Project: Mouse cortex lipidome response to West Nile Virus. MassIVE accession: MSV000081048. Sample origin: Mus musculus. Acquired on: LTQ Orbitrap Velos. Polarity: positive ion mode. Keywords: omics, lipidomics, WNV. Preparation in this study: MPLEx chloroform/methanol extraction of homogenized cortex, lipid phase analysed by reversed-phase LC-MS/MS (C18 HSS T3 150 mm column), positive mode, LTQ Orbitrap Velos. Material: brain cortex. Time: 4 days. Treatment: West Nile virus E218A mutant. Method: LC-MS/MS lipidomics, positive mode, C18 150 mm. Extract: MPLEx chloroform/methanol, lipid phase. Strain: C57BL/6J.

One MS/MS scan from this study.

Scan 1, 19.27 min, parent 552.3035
163.9395 (8); 411.3177 (18); 429.3524 (5); 451.1654 (3); 491.3086 (3); 509.2993 (100) "C26H47NaO6P+ loss of HNCO"; 510.3528 (3); 534.3560 (11)
Annotation: Probably LPE 22:4, C27H48NO7P, as [M+Na]+. This scan alone may not settle the call. (p = 0.85)
